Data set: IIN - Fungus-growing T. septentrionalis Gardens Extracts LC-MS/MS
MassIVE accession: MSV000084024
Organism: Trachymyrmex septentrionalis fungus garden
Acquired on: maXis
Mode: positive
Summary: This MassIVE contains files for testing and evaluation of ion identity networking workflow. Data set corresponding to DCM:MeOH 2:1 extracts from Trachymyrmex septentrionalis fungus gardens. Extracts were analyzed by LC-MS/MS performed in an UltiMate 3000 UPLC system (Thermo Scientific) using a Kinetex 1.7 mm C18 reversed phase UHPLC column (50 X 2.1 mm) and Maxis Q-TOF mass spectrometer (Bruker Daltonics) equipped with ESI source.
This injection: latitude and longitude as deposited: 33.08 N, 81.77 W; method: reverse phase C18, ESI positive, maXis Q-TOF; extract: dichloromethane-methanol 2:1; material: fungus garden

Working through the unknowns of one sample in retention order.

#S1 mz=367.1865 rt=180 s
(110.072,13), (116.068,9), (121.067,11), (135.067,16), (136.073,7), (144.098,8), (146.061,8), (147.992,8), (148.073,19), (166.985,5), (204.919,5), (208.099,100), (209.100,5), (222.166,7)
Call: Likely formula C18H26N2O6 ([M+H]+, ion C18H27N2O6+).

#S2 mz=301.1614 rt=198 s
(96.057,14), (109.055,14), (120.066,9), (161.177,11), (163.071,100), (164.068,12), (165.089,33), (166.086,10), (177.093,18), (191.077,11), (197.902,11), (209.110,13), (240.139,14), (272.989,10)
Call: Fragments with one fitting formula: 120.066 C4H10NO3+.

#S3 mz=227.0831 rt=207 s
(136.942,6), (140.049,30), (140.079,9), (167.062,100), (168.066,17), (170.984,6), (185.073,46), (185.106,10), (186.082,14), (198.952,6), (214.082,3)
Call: Ion formula probably C13H11N2O2+. This scan alone may not settle the call.

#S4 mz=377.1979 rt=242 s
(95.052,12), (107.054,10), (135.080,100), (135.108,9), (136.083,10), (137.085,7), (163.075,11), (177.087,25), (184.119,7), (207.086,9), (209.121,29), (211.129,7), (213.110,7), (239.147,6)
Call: Tentatively Bisphenol A bis(2,3-dihydroxypropyl) ether, CC(C)(c1ccc(OCC(O)CO)cc1)c1ccc(OCC(O)CO)cc1 (C21H28O6, [M+H]+).
Possible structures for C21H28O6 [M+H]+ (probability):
- 52% Bisphenol A bis(2,3-dihydroxypropyl) ether, CC(C)(c1ccc(OCC(O)CO)cc1)c1ccc(OCC(O)CO)cc1
- 48% other
Annotated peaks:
- m/z 135.080 C9H11O+
- m/z 163.075 C10H11O2+
- m/z 207.086 C8H15O6+
- m/z 213.110 C11H17O4+
- m/z 239.147 C10H23O6+

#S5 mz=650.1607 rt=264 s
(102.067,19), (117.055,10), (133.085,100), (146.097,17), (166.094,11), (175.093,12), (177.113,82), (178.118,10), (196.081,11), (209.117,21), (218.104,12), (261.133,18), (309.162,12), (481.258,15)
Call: Fragments with one fitting formula: 146.097 C10H12N+, 117.055 C5H9O3+.

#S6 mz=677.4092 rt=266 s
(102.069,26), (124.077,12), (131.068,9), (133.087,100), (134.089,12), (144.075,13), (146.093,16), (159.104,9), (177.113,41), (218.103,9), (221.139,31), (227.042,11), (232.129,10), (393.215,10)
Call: Fragments with one fitting formula: 144.075 C5H10N3O2+.

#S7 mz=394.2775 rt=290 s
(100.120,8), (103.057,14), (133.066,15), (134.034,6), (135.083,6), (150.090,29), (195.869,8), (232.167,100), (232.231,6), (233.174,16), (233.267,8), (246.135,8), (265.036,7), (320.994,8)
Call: Tentative formulas, best first: C19H40NO7+, score 0.17.

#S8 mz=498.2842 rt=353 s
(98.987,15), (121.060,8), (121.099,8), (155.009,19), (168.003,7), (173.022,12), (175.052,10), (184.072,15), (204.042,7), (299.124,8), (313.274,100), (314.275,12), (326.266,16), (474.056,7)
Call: A weak lead: LPS 16:0, C22H44NO9P, [M+H]+.
Annotated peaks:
- m/z 175.052 C7H12O3P+
- m/z 184.072 C5H15NO4P+
- m/z 204.042 C7H11NO4P+
- m/z 299.124 C11H24O7P+
- m/z 313.274 C19H37O3+

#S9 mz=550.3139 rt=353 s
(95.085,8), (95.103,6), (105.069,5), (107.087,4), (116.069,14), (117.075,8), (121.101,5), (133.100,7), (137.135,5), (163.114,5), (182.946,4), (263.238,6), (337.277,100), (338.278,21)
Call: Fragments with one fitting formula: 121.101 C9H13+, 95.085 C7H11+.

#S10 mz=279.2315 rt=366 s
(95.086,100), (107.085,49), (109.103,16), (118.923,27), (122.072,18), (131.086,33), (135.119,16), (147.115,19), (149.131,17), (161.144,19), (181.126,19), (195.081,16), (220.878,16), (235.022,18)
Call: Composition C18H31O2+; not identified further. Some main peaks are unassigned, so the spectrum may be mixed.

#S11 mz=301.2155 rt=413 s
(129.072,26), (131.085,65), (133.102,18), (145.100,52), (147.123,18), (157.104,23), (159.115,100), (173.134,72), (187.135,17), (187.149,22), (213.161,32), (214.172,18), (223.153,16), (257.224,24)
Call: Composition C20H29O2+; not identified further. Some main peaks are unassigned, so the spectrum may be mixed.

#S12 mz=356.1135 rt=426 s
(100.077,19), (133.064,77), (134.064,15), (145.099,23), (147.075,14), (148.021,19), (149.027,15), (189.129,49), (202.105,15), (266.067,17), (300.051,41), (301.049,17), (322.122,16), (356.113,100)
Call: Neutral losses: C4H8 to 300.051. Fragments with one fitting formula: 147.075 C5H11N2O3+, 100.077 C5H10NO+.

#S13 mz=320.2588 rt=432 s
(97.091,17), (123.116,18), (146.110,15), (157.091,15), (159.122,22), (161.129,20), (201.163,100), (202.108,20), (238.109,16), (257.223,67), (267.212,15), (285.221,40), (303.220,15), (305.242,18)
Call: Composition C20H34NO2+; not identified further. Some main peaks are unassigned, so the spectrum may be mixed.

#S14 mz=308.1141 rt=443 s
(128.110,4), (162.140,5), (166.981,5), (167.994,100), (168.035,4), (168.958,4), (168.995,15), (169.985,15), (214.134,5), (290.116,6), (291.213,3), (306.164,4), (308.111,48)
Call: Likely metal adduct ion.

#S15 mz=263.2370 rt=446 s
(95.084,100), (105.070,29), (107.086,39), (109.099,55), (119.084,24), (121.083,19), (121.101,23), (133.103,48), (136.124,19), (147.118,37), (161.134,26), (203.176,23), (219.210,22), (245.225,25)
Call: Composition C18H31O+; not identified further.

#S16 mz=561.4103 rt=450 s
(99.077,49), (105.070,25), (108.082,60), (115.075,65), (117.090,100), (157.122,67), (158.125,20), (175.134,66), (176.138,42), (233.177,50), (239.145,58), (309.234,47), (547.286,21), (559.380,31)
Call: Fragments with one fitting formula: 108.082 C7H10N+, 105.070 C8H9+.

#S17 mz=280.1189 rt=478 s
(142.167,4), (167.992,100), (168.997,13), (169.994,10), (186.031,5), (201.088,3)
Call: Tentative formulas, best first: C14H18NO5+, score 0.46.

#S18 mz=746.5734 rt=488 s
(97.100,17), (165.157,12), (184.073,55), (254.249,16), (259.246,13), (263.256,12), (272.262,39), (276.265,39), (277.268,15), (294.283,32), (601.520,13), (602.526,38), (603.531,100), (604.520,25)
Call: Fragments with one fitting formula: 97.100 C7H13+.

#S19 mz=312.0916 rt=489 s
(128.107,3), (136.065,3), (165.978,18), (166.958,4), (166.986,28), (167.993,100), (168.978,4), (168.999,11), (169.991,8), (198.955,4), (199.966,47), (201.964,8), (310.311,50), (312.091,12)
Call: Likely formula C15H21NS3 ([M+H]+, ion C15H22NS3+). Likely class: Benzothiazoles.
Possible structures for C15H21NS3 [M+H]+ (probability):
- 44% 2-(octyldisulfanyl)-1,3-benzothiazole, CCCCCCCCSSc1nc2ccccc2s1
- 7% 2-(2-ethylhexyldisulfanyl)-1,3-benzothiazole, CCCCC(CC)CSSc1nc2ccccc2s1
- 49% other
Annotated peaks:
- m/z 165.978 C7H4NS2+
- m/z 167.993 C7H6NS2+
- m/z 199.966 C7H6NS3+
- m/z 312.091 C15H22NS3+ (precursor)

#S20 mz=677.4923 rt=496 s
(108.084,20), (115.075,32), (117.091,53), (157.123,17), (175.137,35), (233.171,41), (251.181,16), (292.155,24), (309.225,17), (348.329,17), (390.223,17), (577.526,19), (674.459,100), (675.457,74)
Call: Fragments with one fitting formula: 157.123 C9H17O2+.

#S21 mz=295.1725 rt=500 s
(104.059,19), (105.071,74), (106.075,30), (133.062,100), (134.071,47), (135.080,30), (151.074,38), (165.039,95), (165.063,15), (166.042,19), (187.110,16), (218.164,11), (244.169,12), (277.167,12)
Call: Ion formula probably C17H27O2S+. This scan alone may not settle the call. Some main peaks are unassigned, so the spectrum may be mixed.

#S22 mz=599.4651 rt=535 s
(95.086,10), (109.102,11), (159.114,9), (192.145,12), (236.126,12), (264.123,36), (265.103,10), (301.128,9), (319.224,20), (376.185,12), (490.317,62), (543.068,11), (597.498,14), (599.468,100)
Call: Fragments with one fitting formula: 109.102 C8H13+, 95.086 C7H11+.

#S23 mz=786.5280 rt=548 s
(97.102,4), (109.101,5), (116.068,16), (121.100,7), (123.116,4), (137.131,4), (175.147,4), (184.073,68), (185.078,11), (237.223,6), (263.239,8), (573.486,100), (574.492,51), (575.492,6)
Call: Probably PS 36:3, C42H76NO10P, as [M+H]+.
Annotated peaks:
- m/z 97.102 C7H13+
- m/z 109.101 C8H13+
- m/z 121.100 C9H13+
- m/z 184.073 C5H15NO4P+
- m/z 237.223 C16H29O+
- m/z 263.239 C18H31O+
- m/z 573.486 C37H65O4+
- m/z 574.492 C33H69NO4P+

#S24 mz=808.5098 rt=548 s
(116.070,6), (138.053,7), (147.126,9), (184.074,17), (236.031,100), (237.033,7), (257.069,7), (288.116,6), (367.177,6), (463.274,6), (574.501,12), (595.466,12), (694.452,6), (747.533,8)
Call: Probably PS 36:3, C42H76NO10P, as [M+Na]+. This ion alone may not settle the call.
Annotated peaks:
- m/z 116.070 C5H10NO2+
- m/z 138.053 C5H9NNaO2+

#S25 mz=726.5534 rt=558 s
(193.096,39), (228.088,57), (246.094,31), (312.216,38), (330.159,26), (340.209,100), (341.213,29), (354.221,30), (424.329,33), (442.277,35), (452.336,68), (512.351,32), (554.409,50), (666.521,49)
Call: Ion formula probably C41H76NO9+. This scan alone may not settle the call.
Annotated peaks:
- m/z 228.088 C10H14NO5+
- m/z 312.216 C17H30NO4+
- m/z 354.221 C26H28N+
- m/z 424.329 C21H46NO7+
- m/z 442.277 C23H40NO7+
- m/z 452.336 C26H46NO5+
- m/z 554.409 C31H56NO7+

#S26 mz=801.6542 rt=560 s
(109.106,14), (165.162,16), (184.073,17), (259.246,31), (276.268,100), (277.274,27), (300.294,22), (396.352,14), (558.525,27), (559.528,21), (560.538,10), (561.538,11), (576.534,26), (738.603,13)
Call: A weak lead: HexCer 39:2;O3, C45H85NO9, [M+NH4]+.
Annotated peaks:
- m/z 276.268 C19H34N+
- m/z 559.528 C34H71O5+
- m/z 560.538 C37H70NO2+
- m/z 561.538 C36H69N2O2+
- m/z 576.534 C37H70NO3+

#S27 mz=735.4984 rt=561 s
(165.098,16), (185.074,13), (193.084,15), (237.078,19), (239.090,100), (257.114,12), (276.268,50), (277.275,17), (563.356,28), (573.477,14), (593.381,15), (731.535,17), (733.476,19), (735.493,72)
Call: Ion formula probably C40H73NaO8P+. This ion alone may not settle the call.
Annotated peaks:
- m/z 193.084 C9H14NaO3+
- m/z 735.493 C40H73NaO8P+ (precursor)

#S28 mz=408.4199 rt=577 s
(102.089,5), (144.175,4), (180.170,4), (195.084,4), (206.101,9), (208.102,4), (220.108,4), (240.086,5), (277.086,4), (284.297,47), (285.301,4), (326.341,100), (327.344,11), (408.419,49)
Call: Likely formula C27H53NO ([M+H]+, ion C27H54NO+). Likely class: Fatty Acyls. This scan alone may not settle the call.
Annotated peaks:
- m/z 144.175 C9H22N+
- m/z 326.341 C21H44NO+ (C6H10 lost)
- m/z 408.419 C27H54NO+ (precursor)

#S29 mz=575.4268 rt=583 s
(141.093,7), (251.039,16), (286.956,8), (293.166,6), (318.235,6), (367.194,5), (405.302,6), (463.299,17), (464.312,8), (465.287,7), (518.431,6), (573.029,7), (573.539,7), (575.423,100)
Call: Ion formula probably C33H60NaO6+.
